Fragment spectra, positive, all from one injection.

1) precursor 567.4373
data = {153.0549: (125, "C8H9O3+"), 189.1281: (54, "C13H17O+"), 207.1379: (87, "C13H19O2+"), 216.1387: (97, "C14H18NO+"), 234.1493: (296, "C14H20NO2+"), 244.1338: (89, "C15H18NO2+"), 262.1438: (128, "C15H20NO3+"), 280.1545: (113, "C15H22NO4+"), 290.1386: (190, "C16H20NO4+"), 308.1491: (1000, "C16H22NO5+")}
ID: Best ion formula, uncertain: C32H59N2O6+. Retention 684 s.

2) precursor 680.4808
data = {327.0780: (127, "C18H16O4P+"), 383.1412: (302, "C22H24O4P+"), 439.2037: (539, "C26H32O4P+"), 495.2664: (1000, "C30H40O4P+"), 551.3289: (484, "C34H48O4P+"), 607.3920: (500, "C38H56O4P+"), 663.4543: (303, "C42H64O4P+")}
ID: Likely Tris(2,4-di-tert-butylphenyl)phosphate, CC(C)(C)c1ccc(OP(=O)(Oc2ccc(C(C)(C)C)cc2C(C)(C)C)Oc2ccc(C(C)(C)C)cc2C(C)(C)C)c(C(C)(C)C)c1 (C42H63O4P, [M+NH4]+). Likely class: Organic phosphoric acids and derivatives. Retention 683 s.
Ranked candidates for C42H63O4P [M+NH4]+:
- Tris(2,4-di-tert-butylphenyl)phosphate, CC(C)(C)c1ccc(OP(=O)(Oc2ccc(C(C)(C)C)cc2C(C)(C)C)Oc2ccc(C(C)(C)C)cc2C(C)(C)C)c(C(C)(C)C)c1 (0.84)
- something else (0.16)

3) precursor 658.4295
data = {97.0651: (22, "C6H9O+"), 260.1654: (31, "C16H22NO2+"), 288.1603: (31, "C17H22NO3+"), 297.1333: (85, "C15H21O6+"), 334.1663: (31, "C18H24NO5+"), 374.1571: (89, "C18H25NNaO6+"), 486.2828: (91, "C26H41NNaO6+"), 546.3069: (116, "C28H45NNaO8+"), 598.4061: (127, "C34H57NNaO6+"), 658.4297: (1000, "C36H61NNaO8+ precursor")}
ID: Best ion formula, uncertain: C36H61NNaO8+. Retention 683 s.

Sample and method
Species: Pseudo-nitzschia delicatissima
Mass spectrometer: Q-Exactive
Extract: filtered (DOM)
Material: culture dissolved organic matter
Project: Pseudonitzschia Metabolomes
